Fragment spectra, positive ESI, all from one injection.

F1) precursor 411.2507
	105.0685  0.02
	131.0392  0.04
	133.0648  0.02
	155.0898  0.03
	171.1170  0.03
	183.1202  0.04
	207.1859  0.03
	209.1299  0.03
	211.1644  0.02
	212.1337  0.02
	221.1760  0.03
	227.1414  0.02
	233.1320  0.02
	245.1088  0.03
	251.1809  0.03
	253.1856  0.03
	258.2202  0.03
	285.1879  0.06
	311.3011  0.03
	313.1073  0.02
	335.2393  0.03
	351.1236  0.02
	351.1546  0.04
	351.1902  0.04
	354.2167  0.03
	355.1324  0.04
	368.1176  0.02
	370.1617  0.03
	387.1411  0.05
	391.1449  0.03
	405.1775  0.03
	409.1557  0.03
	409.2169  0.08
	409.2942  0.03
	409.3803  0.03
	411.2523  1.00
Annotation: Best ion formula, uncertain: C24H36NaO4+. A better scan would help confirm this. Retention time: 305 s.

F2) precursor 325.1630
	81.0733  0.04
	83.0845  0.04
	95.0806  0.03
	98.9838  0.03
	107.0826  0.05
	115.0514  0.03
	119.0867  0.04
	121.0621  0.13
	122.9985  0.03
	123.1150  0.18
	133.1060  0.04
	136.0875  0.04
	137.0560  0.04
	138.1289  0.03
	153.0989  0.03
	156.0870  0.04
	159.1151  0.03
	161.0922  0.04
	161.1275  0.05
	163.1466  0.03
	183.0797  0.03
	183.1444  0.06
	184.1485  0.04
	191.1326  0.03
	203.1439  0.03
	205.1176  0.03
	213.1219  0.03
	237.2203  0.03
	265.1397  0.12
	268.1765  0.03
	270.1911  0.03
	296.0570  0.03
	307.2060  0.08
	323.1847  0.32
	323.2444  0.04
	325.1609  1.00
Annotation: Best ion formula, uncertain: C15H26NaO6+. A better scan would help confirm this. Retention time: 299 s.

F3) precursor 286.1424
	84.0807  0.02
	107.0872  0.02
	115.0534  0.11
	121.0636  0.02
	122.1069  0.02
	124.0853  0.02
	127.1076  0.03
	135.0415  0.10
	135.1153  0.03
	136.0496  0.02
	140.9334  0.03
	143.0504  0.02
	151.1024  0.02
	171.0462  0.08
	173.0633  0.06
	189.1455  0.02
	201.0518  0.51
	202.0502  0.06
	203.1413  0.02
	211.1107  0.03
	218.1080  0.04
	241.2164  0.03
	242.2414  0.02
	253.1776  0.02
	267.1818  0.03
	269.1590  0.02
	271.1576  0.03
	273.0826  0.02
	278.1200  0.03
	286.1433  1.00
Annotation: Ion formula C17H20NO3+; adduct and structure open. A better scan would help confirm this. Retention time: 295 s.

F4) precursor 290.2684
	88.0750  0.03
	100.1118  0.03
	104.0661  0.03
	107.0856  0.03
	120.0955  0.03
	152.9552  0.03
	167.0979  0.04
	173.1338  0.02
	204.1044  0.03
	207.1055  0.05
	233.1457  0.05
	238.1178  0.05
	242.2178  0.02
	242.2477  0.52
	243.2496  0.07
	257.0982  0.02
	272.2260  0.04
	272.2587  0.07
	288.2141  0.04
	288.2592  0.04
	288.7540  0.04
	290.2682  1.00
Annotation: C16H36NO3+; most likely C16H35NO3 as [M+H]+. No structure assigned. Retention time: 293 s.
Peak assignments: 88.0750 C4H10NO+ | 100.1118 C6H14N+ | 107.0856 C8H11+ | 242.2477 C15H32NO+ loss of CH4O2 | 272.2587 C16H34NO2+ loss of H2O | 290.2682 C16H36NO3+ precursor

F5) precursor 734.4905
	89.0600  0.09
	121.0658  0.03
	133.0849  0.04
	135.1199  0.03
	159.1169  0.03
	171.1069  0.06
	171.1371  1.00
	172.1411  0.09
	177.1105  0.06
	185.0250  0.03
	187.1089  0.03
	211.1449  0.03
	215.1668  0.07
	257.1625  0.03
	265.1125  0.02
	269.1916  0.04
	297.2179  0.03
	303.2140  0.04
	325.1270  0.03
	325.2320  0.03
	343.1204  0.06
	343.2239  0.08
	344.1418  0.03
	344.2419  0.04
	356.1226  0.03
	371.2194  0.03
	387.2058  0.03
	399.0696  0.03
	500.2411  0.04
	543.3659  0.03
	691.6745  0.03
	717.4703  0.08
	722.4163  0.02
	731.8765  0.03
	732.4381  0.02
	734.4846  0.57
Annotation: Tentatively CCCCCCCC(=O)OCCOCCOCCOCCOCCOCCOCCOCCOCCOCCOCCOCCOCCO (C34H68O15, [M+NH4]+). Likely class: Fatty Acyls. Retention time: 300 s.
Peak assignments: 89.0600 C4H9O2+ | 171.1371 C10H19O2+ | 343.2239 C22H31O3+ | 734.4846 C34H72NO15+ precursor
Candidates for C34H68O15 [M+NH4]+, with the chance of each: CCCCCCCC(=O)OCCOCCOCCOCCOCCOCCOCCOCCOCCOCCOCCOCCOCCO, p=0.70 | CCCCC(CC)C(=O)OCCOCCOCCOCCOCCOCCOCCOCCOCCOCCOCCOCCOCCO, p=0.04 | other, p=0.26

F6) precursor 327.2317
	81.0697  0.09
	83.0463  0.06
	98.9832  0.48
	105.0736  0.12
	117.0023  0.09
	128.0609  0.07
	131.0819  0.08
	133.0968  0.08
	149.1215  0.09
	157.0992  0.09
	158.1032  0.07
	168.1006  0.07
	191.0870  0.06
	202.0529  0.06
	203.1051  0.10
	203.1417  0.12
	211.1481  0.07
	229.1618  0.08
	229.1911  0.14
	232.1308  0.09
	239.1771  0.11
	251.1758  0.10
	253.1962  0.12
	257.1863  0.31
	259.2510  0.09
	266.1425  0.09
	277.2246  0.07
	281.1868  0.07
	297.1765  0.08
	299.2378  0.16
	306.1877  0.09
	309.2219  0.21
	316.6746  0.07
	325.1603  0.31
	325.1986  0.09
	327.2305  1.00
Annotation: Best ion formula, uncertain: C22H31O2+. Retention time: 293 s.

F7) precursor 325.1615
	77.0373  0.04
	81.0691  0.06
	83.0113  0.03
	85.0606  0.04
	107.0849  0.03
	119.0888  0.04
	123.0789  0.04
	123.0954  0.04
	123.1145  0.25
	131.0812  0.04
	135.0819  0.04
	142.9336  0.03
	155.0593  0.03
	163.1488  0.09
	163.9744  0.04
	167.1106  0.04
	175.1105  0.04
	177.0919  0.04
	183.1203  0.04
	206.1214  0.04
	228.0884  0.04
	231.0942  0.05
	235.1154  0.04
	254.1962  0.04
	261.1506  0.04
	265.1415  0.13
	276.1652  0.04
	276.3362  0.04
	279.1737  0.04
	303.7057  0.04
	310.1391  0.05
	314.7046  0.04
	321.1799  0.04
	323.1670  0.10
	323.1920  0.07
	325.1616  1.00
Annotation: Best ion formula, uncertain: C15H26NaO6+. Retention time: 300 s.

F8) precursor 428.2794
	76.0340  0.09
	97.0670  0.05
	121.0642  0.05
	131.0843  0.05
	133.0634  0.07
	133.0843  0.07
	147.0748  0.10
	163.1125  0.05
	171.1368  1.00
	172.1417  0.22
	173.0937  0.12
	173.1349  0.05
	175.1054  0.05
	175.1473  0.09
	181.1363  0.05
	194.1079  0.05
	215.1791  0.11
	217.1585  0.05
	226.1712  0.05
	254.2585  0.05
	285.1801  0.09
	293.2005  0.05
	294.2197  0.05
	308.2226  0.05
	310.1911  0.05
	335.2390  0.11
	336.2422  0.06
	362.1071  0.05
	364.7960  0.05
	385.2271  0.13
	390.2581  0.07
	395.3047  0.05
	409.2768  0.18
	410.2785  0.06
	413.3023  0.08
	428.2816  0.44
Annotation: Best ion formula, uncertain: C26H38NO4+. Retention time: 295 s.
Peak assignments: 121.0642 C8H9O+ | 131.0843 C10H11+ | 171.1368 C10H19O2+ | 175.1473 C13H19+ | 215.1791 C16H23+ | 217.1585 C15H21O+ | 294.2197 C21H28N+ | 308.2226 C18H30NO3+ | 428.2816 C26H38NO4+ precursor

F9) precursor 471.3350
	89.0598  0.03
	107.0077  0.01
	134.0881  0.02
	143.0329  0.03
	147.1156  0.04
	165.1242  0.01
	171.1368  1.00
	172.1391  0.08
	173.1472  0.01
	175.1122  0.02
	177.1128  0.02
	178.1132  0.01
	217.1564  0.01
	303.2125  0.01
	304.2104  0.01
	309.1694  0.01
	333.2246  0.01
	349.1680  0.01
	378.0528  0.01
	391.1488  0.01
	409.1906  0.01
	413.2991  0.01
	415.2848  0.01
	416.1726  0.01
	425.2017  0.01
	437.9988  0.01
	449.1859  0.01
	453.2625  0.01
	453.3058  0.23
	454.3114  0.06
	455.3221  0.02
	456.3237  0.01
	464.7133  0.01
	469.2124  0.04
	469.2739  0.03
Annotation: Candidate ion formulas, none certain: C24H47N4O3S+ 0.10. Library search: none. Retention time: 295 s.

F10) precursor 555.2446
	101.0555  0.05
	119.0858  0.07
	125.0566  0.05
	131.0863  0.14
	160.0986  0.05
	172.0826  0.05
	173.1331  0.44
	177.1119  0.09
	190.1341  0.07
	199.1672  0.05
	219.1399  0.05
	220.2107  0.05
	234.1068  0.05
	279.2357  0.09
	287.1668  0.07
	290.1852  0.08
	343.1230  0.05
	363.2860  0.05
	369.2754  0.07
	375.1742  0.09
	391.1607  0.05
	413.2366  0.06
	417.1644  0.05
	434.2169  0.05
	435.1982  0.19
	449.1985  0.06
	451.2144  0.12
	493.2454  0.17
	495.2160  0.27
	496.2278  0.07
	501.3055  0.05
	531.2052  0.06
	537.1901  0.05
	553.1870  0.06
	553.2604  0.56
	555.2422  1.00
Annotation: Best ion formula, uncertain: C25H40NaO12+. A better scan would help confirm this. Retention time: 305 s.
Peak assignments: 119.0858 C9H11+ | 125.0566 C5H10NaO2+ | 131.0863 C10H11+ | 173.1331 C13H17+ | 177.1119 C8H17O4+ | 190.1341 C13H18O+• | 343.1230 C12H23O11+ | 391.1607 C17H27O10+ | 413.2366 C18H37O10+ | 495.2160 C23H36NaO10+ loss of C2H4O2 | 555.2422 C25H40NaO12+ precursor

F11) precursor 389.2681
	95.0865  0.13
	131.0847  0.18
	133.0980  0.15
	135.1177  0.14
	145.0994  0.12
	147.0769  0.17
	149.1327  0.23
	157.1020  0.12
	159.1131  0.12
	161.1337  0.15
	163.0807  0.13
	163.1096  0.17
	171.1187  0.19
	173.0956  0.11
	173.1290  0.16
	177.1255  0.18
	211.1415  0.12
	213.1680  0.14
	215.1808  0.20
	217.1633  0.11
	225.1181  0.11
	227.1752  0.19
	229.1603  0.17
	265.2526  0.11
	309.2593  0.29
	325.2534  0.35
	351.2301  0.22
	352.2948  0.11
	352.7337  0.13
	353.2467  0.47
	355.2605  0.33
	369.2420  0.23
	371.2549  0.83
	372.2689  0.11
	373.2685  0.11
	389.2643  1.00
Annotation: Precursor loses 2 H2O to 353.2467. Fragments with one fitting formula: 149.1327 C11H17+, 131.0847 C10H11+. No formula scored well. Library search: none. Retention time: 301 s.

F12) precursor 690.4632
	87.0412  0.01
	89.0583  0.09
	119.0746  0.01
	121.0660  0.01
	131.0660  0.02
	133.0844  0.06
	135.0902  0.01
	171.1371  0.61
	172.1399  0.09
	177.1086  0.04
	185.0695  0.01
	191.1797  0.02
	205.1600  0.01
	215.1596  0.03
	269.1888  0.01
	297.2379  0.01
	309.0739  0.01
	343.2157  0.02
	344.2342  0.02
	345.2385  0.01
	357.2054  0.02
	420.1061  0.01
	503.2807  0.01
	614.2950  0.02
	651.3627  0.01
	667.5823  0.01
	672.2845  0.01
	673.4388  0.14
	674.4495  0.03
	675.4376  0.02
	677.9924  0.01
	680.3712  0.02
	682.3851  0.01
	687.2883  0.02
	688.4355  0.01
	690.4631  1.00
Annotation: Best ion formula, uncertain: C32H68NO14+. A better scan would help confirm this. Retention time: 299 s.
Peak assignments: 171.1371 C10H19O2+ | 673.4388 C32H65O14+ loss of NH3 | 690.4631 C32H68NO14+ precursor
Candidates for C32H64O14 [M+NH4]+, with the chance of each: CCCCC(CC)C(=O)OCCOCCOCCOCCOCCOCCOCCOCCOCCOCCOOCCCCO, p=0.13 | CCCCCCCC(=O)OCCOCCOCCOCCOCCOCCOCCOCCOCCOCCOCCOCCO, p=0.07 | CCCCC(CC)C(=O)OCCOCCOCCOCCOCCOCCOCCOCCOCCOCCOCCOCCO, p=0.03 | other, p=0.77

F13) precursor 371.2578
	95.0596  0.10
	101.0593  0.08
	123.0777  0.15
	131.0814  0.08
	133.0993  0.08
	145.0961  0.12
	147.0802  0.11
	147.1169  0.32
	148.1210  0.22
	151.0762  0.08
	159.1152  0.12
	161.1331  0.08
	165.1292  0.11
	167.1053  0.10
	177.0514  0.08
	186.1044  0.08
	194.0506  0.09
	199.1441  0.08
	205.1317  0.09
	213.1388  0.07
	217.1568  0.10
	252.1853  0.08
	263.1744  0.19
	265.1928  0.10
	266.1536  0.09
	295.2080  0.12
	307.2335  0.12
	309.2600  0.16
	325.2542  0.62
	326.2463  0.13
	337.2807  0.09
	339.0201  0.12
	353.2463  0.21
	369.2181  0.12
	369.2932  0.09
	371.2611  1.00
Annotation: Precursor loses H2O to 353.2463. Fragments with one fitting formula: 161.1331 C12H17+, 147.1169 C11H15+, 145.0961 C6H13N2O2+, 95.0596 C5H7N2+. No formula scored well. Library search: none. Retention time: 305 s.

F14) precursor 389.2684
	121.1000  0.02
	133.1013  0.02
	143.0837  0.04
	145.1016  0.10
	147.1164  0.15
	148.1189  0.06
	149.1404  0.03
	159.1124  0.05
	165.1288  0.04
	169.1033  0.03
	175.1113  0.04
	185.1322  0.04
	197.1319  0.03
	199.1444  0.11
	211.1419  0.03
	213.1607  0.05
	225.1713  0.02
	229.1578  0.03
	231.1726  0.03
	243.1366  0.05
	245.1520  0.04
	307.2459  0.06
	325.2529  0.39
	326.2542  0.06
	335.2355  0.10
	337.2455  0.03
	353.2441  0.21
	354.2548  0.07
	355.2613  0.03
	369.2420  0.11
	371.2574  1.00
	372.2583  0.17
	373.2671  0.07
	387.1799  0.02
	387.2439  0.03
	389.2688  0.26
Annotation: [M+H]+ of C24H36O4; a weak lead is 3,12-Diketocholanic acid, CC(CCC(=O)O)C1CCC2C3CCC4CC(=O)CCC4(C)C3CC(=O)C12C or something close to it. Likely class: Steroids and steroid derivatives. Retention time: 305 s.
Peak assignments: 145.1016 C11H13+ | 147.1164 C11H15+ | 185.1322 C14H17+ | 243.1366 C16H19O2+ | 325.2529 C23H33O+ loss of CH2O2 + H2O | 335.2355 C24H31O+ loss of 3 H2O | 371.2574 C24H35O3+ loss of H2O | 389.2688 C24H37O4+ precursor
Candidates for C24H36O4 [M+H]+, with the chance of each: 3,12-Diketocholanic acid, CC(CCC(=O)O)C1CCC2C3CCC4CC(=O)CCC4(C)C3CC(=O)C12C, p=0.32 | 7,12-Dioxo-5beta-cholan-24-oic acid, CC(CCC(=O)O)C1CCC2C3C(=O)CC4CCCCC4(C)C3CC(=O)C12C, p=0.05 | other, p=0.63

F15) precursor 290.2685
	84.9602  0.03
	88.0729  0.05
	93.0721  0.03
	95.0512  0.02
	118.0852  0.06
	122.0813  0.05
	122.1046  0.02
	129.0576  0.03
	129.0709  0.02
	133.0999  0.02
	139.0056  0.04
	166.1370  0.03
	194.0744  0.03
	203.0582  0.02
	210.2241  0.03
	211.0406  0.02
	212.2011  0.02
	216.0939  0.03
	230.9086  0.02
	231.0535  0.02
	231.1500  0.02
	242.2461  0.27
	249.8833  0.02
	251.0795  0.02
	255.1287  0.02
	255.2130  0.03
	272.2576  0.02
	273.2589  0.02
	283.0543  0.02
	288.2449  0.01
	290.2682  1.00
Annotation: C16H36NO3+; most likely C16H35NO3 as [M+H]+. No structure assigned. Retention time: 294 s.
Peak assignments: 118.0852 C5H12NO2+ | 122.0813 C4H12NO3+ | 133.0999 C10H13+ | 212.2011 C13H26NO+ loss of C3H10O2 | 242.2461 C15H32NO+ loss of CH4O2 | 272.2576 C16H34NO2+ loss of H2O | 290.2682 C16H36NO3+ precursor

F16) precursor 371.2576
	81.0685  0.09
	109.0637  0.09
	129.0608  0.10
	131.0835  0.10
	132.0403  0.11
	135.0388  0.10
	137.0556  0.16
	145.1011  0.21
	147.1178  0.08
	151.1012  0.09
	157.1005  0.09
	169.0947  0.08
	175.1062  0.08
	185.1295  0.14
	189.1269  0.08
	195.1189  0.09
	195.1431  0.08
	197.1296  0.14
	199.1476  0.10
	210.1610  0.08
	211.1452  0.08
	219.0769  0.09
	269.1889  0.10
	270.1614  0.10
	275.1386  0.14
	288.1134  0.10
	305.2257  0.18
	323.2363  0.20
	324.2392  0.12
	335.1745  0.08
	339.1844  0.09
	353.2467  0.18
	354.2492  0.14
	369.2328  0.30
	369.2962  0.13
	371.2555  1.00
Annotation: Best ion formula, uncertain: C24H35O3+. Retention time: 297 s.

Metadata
Organism or sample type: Homo sapiens
MS platform: maXis
Study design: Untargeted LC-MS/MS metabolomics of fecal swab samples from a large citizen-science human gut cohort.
Material: feces
Extract: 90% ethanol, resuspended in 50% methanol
Data set: AmericanGut3K dataset
